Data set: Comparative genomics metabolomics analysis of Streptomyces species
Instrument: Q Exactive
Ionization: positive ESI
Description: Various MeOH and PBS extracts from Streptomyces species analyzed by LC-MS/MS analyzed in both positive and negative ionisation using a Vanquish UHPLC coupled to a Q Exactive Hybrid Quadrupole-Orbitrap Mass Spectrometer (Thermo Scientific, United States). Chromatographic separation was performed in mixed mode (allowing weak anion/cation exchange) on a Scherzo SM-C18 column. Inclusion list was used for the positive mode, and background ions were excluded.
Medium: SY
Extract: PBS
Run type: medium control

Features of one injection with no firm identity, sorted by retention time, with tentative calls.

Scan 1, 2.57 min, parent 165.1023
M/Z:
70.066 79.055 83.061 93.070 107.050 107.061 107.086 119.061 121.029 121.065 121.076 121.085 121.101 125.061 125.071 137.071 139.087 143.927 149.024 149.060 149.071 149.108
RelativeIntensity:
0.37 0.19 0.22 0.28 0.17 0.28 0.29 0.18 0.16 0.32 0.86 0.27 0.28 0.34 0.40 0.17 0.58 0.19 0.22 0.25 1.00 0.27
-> Tentative composition C9H13N2O+.
Peak assignments: 70.066 C4H8N+ (loss of C5H5NO); 79.055 C6H7+ (loss of C3H6N2O); 83.061 C4H7N2+ (loss of C5H6O); 93.070 C7H9+ (loss of C2H4N2O); 107.050 C7H7O+ (loss of C2H6N2); 107.061 C6H7N2+ (loss of C3H6O); 107.086 C8H11+ (loss of CH2N2O); 119.061 C7H7N2+ (loss of C2H6O); 121.065 C8H9O+ (loss of CH4N2); 121.076 C7H9N2+ (loss of C2H4O); 125.071 C6H9N2O+ (loss of C3H4); 137.071 C7H9N2O+ (loss of C2H4); 139.087 C7H11N2O+ (loss of C2H2); 149.071 C8H9N2O+ (loss of CH4)

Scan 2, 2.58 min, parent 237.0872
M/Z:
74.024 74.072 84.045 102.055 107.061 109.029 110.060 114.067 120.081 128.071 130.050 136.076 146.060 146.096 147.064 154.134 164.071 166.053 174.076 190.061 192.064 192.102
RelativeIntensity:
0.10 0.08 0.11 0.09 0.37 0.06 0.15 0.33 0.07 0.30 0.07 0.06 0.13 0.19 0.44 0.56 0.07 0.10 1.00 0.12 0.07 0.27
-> Tentative composition C11H13N2O4+.

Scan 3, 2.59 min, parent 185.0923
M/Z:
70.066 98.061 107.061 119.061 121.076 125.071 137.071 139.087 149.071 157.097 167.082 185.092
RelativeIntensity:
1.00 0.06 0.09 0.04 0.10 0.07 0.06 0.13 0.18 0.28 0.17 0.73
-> [M+H]+ of C8H12N2O3; a weak lead is O=C1NC(CO)C(=O)N2CCCC12 or something close to it.
Peak assignments: 70.066 C4H8N+; 98.061 C5H8NO+ (loss of C3H5NO2); 107.061 C6H7N2+ (loss of C2H6O3); 121.076 C7H9N2+ (loss of CH2O2 + H2O); 125.071 C6H9N2O+ (loss of C2H4O2); 137.071 C7H9N2O+ (loss of CH4O2); 139.087 C7H11N2O+ (loss of CH2O2); 149.071 C8H9N2O+ (loss of 2 H2O); 157.097 C7H13N2O2+ (loss of CO); 167.082 C8H11N2O2+ (loss of H2O); 185.092 C8H13N2O3+ precursor
Chance of each structure for C8H12N2O3 [M+H]+: O=C1NC(CO)C(=O)N2CCCC12 0.55; O=C1C(CO)NC(=O)N2CCCC12 0.04; something else 0.41

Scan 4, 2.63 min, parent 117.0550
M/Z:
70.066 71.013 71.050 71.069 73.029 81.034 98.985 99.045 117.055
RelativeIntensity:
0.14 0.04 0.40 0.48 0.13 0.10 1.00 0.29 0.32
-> Mass differences fit H2O to 99.045, CH2O2 to 71.050. Small ions: 99.045 C5H7O2+, 73.029 C3H5O2+, 71.050 C4H7O+. Formula: undetermined. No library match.

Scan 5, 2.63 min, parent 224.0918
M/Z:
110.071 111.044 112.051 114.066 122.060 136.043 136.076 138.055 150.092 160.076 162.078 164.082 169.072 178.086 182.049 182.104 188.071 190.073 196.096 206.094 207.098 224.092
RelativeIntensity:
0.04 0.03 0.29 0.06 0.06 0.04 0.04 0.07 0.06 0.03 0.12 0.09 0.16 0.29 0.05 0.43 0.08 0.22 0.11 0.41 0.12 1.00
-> Tentative composition C11H14NO4+.

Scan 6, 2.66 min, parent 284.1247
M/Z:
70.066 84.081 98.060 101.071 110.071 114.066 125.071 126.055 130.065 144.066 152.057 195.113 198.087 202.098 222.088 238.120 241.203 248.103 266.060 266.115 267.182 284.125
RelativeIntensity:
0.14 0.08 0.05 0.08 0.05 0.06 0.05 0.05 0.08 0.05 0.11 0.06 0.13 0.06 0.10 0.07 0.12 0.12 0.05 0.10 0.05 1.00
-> Mass differences fit H2O to 266.115, CH2O2 to 238.120. Small ions: 144.066 C6H10NO3+, 130.065 C9H8N+, 126.055 C6H8NO2+, 125.071 C6H9N2O+, 114.066 C4H8N3O+, 110.071 C5H8N3+, 101.071 C4H9N2O+, 98.060 C5H8NO+, 84.081 C5H10N+, 70.066 C4H8N+. Formula: undetermined. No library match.

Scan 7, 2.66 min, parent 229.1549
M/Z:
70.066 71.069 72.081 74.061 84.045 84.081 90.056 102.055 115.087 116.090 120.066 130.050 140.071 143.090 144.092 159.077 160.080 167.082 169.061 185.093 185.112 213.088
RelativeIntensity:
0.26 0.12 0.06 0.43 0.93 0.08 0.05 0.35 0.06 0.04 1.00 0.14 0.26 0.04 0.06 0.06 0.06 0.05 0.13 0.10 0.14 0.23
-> C11H21N2O3+; most likely C11H20N2O3 as [M+H]+. No structure assigned. Likely class: Carboxylic acids and derivatives.
Peak assignments: 70.066 C4H8N+; 72.081 C4H10N+; 74.061 C3H8NO+; 84.045 C4H6NO+; 84.081 C5H10N+; 90.056 C3H8NO2+; 102.055 C4H8NO2+; 115.087 C5H11N2O+; 120.066 C4H10NO3+; 130.050 C5H8NO3+ (loss of C6H13N); 140.071 C7H10NO2+ (loss of C4H11NO); 159.077 C6H11N2O3+ (loss of C5H10); 167.082 C8H11N2O2+ (loss of C3H10O); 185.093 C8H13N2O3+ (loss of C3H8)

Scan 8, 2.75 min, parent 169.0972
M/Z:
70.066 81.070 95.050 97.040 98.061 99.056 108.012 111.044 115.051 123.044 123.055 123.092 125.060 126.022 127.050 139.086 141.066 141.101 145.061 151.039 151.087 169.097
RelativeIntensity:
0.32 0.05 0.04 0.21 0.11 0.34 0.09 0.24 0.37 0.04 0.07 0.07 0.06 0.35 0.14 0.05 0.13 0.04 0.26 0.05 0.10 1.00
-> C8H13N2O2+; most likely C8H12N2O2 as [M+H]+. No structure assigned.
Peak assignments: 70.066 C4H8N+ (loss of C4H5NO2); 81.070 C6H9+ (loss of C2H4N2O2); 95.050 C6H7O+ (loss of C2H6N2O); 97.040 C4H5N2O+ (loss of C4H8O); 98.061 C5H8NO+ (loss of C3H5NO); 99.056 C4H7N2O+ (loss of C4H6O); 111.044 C6H7O2+ (loss of C2H6N2); 115.051 C4H7N2O2+ (loss of C4H6); 123.044 C7H7O2+ (loss of CH6N2); 123.055 C6H7N2O+ (loss of C2H6O); 123.092 C7H11N2+ (loss of CH2O2); 125.060 C7H9O2+ (loss of CH4N2); 127.050 C5H7N2O2+ (loss of C3H6); 139.086 C7H11N2O+ (loss of CH2O); 141.066 C6H9N2O2+ (loss of C2H4); 151.087 C8H11N2O+ (loss of H2O); 169.097 C8H13N2O2+ precursor
Chance of each structure for C8H12N2O2 [M+H]+: Cyclo(-Ala-Pro), CC1N=C(O)C2CCCN2C1=O 0.30; 3-[(E)-but-2-enyl]-5-methylimidazolidine-2,4-dione, CC=CCN1C(=O)NC(C)C1=O 0.08; N-prop-2-enoylpyrrolidine-2-carboxamide, C=CC(=O)NC(=O)C1CCCN1 0.03; something else 0.59

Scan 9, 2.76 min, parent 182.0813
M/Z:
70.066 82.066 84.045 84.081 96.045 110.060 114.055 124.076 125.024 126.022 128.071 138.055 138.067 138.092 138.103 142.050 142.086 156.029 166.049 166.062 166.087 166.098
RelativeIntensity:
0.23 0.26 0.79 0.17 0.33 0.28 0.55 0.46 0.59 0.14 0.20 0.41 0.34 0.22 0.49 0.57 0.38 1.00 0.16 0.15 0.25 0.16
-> Tentative composition C9H12NO3+.
Peak assignments: 70.066 C4H8N+; 82.066 C5H8N+; 84.045 C4H6NO+ (loss of C5H6O2); 84.081 C5H10N+ (loss of C4H2O3); 96.045 C5H6NO+ (loss of C4H6O2); 110.060 C6H8NO+ (loss of C3H4O2); 114.055 C5H8NO2+ (loss of C4H4O); 124.076 C7H10NO+ (loss of C2H2O2); 125.024 C6H5O3+ (loss of C3H7N); 128.071 C6H10NO2+ (loss of C3H2O); 138.055 C7H8NO2+ (loss of C2H4O); 138.092 C8H12NO+ (loss of CO2); 142.050 C6H8NO3+ (loss of C3H4); 166.049 C8H8NO3+ (loss of CH4)

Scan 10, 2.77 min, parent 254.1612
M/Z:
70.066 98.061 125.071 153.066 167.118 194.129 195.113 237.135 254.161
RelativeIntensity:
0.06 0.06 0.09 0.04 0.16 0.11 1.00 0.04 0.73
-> [M+H]+ of C11H19N5O2; a weak lead is Verpacamide A, NC(N)=NCCCC1NC(=O)C2CCCN2C1=O or something close to it. Likely class: Carboxylic acids and derivatives.
Peak assignments: 70.066 C4H8N+; 98.061 C5H8NO+; 125.071 C6H9N2O+; 153.066 C7H9N2O2+; 167.118 C9H15N2O+ (loss of C2H5N3O); 194.129 C10H16N3O+ (loss of CH4N2O); 195.113 C10H15N2O2+ (loss of CH5N3); 254.161 C11H20N5O2+ precursor
Chance of each structure for C11H19N5O2 [M+H]+: Verpacamide A, NC(N)=NCCCC1NC(=O)C2CCCN2C1=O 0.60; something else 0.40

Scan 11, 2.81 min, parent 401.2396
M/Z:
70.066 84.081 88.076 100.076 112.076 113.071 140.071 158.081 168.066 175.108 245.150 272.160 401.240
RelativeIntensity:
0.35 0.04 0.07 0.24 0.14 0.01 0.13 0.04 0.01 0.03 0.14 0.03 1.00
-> Tentative composition C18H33N4O6+.
Peak assignments: 70.066 C4H8N+; 84.081 C5H10N+; 88.076 C4H10NO+; 100.076 C5H10NO+; 112.076 C6H10NO+; 140.071 C7H10NO2+; 158.081 C7H12NO3+; 175.108 C7H15N2O3+; 245.150 C11H21N2O4+; 272.160 C12H22N3O4+; 401.240 C18H33N4O6+ precursor

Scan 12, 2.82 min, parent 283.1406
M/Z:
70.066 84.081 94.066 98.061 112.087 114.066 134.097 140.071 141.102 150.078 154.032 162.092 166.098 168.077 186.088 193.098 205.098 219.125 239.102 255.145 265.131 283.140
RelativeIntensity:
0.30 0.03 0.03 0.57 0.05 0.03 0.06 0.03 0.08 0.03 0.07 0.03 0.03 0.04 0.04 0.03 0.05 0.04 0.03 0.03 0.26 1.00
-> Mass differences fit H2O to 265.131. Tentative formulas, best first: C12H19N4O4+, score 0.64. The first would be C12H18N4O4 as [M+H]+. Under C12H19N4O4+: assigned ions: 265.131 C12H17N4O3+, 255.145 C11H19N4O3+, 239.102 C11H15N2O4+, 219.125 C11H15N4O+, 205.098 C11H13N2O2+, 193.098 C10H13N2O2+, 186.088 C7H12N3O3+, 168.077 C7H10N3O2+, 166.098 C8H12N3O+, 162.092 C10H12NO+, 141.102 C7H13N2O+, 140.071 C7H10NO2+, 134.097 C9H12N+, 114.066 C4H8N3O+, 112.087 C5H10N3+, 98.061 C5H8NO+, 94.066 C6H8N+, 84.081 C5H10N+, 70.066 C4H8N+. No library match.

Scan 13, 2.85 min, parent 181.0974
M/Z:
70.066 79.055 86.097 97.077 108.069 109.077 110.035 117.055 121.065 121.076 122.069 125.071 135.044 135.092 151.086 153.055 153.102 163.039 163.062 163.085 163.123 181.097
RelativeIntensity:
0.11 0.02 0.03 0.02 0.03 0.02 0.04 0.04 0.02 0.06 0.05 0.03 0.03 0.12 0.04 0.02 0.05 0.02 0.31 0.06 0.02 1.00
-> Tentative composition C9H13N2O2+.

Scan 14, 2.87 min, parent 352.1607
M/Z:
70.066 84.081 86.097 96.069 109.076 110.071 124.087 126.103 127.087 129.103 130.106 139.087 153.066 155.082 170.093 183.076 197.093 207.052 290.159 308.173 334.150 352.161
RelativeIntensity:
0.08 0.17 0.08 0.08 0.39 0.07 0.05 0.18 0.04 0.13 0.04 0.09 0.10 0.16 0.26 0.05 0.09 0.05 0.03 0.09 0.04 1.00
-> Small ions: 170.093 C7H12N3O2+, 155.082 C7H11N2O2+, 153.066 C7H9N2O2+, 139.087 C7H11N2O+, 129.103 C6H13N2O+, 127.087 C6H11N2O+, 126.103 C6H12N3+, 124.087 C6H10N3+, 110.071 C5H8N3+, 109.076 C6H9N2+, 86.097 C5H12N+, 84.081 C5H10N+, 70.066 C4H8N+. Tentative formulas, best first: C15H22N5O5+, score 0.39. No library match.

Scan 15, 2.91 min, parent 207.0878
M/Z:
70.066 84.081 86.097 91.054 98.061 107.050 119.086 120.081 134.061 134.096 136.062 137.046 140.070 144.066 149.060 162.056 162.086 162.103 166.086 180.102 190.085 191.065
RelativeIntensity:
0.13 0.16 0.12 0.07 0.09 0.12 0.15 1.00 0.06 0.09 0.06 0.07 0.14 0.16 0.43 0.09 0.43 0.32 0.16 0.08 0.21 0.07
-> Small ions: 144.066 C6H10NO3+, 137.046 C5H5N4O+, 136.062 C5H6N5+, 134.096 C9H12N+, 98.061 C5H8NO+, 91.054 C7H7+, 86.097 C5H12N+, 84.081 C5H10N+, 70.066 C4H8N+. Formula: undetermined. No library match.

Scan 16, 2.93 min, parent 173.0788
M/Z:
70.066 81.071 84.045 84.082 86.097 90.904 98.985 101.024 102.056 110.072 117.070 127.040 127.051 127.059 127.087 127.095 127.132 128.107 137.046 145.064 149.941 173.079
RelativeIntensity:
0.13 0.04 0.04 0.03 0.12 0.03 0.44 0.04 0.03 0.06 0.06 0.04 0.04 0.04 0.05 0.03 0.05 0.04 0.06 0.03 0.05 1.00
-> Small ions: 127.087 C6H11N2O+, 127.051 C5H7N2O2+, 127.040 C6H7O3+, 110.072 C5H8N3+, 102.056 C4H8NO2+, 101.024 C4H5O3+, 70.066 C4H8N+. Formula: undetermined. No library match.

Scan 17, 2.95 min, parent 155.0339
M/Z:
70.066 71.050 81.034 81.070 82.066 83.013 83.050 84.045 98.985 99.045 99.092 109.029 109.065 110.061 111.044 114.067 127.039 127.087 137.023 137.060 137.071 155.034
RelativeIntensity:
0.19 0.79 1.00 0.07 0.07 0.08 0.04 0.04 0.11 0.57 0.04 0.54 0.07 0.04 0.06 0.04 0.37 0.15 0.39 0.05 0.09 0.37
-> Mass differences fit H2O to 137.023, CO to 127.039, CH2O2 to 109.029, C2H2O3 to 81.034. Small ions: 127.039 C6H7O3+, 111.044 C6H7O2+, 109.029 C6H5O2+, 99.045 C5H7O2+, 83.013 C4H3O2+, 81.034 C5H5O+, 71.050 C4H7O+. Formula: undetermined. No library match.

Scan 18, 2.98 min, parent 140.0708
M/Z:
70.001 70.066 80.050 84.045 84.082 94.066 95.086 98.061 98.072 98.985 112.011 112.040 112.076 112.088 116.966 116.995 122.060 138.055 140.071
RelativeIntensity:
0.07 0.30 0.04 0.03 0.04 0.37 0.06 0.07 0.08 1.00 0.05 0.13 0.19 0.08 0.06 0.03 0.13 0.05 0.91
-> The ion is C7H10NO2+.
Peak assignments: 70.066 C4H8N+ (loss of C3H2O2); 94.066 C6H8N+ (loss of CH2O2); 98.061 C5H8NO+ (loss of C2H2O); 112.040 C5H6NO2+ (loss of C2H4); 112.076 C6H10NO+ (loss of CO); 122.060 C7H8NO+ (loss of H2O); 140.071 C7H10NO2+ precursor

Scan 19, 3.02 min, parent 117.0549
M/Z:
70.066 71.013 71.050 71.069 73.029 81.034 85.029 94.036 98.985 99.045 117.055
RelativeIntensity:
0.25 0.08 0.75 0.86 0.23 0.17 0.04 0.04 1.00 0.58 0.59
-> Mass differences fit H2O to 99.045, 2 H2O to 81.034, CH2O2 to 71.050. Small ions: 99.045 C5H7O2+, 73.029 C3H5O2+, 71.050 C4H7O+, 71.013 C3H3O2+. Formula: undetermined. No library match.

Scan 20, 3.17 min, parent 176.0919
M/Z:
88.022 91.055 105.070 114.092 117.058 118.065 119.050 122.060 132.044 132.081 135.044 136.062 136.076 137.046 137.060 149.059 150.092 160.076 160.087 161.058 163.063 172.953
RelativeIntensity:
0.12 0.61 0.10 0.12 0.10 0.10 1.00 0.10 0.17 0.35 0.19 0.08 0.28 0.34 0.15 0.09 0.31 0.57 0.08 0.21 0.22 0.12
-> Tentative composition C7H14NO4+. Some main peaks are unassigned, so the spectrum may be mixed.

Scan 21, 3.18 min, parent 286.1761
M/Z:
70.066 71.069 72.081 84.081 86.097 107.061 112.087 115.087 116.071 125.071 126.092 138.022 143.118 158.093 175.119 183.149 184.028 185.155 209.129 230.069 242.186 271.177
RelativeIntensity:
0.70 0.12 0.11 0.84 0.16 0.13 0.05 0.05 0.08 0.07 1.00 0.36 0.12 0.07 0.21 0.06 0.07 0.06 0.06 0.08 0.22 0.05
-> Tentative composition C13H24N3O4+. Likely class: Carboxylic acids and derivatives.
Peak assignments: 70.066 C4H8N+; 72.081 C4H10N+; 84.081 C5H10N+; 86.097 C5H12N+; 107.061 C6H7N2+; 112.087 C5H10N3+; 115.087 C5H11N2O+; 116.071 C5H10NO2+; 125.071 C6H9N2O+; 126.092 C7H12NO+; 143.118 C7H15N2O+; 158.093 C6H12N3O2+; 183.149 C10H19N2O+; 209.129 C11H17N2O2+ (loss of C2H7NO2); 242.186 C12H24N3O2+ (loss of CO2)

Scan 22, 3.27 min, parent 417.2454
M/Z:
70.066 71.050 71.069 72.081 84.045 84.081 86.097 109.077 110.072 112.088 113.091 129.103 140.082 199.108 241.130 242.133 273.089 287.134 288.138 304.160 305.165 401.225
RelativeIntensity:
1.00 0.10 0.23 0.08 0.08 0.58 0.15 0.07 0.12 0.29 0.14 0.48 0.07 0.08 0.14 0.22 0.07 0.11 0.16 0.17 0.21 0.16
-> C17H33N6O6+; most likely C17H32N6O6 as [M+H]+. No structure assigned. Likely class: Polypeptides. A better scan would help confirm this.
Peak assignments: 70.066 C4H8N+; 71.050 C4H7O+; 72.081 C4H10N+; 84.045 C4H6NO+; 84.081 C5H10N+; 86.097 C5H12N+; 109.077 C6H9N2+; 110.072 C5H8N3+; 112.088 C5H10N3+; 129.103 C6H13N2O+; 140.082 C6H10N3O+; 199.108 C9H15N2O3+; 241.130 C10H17N4O3+; 287.134 C11H19N4O5+
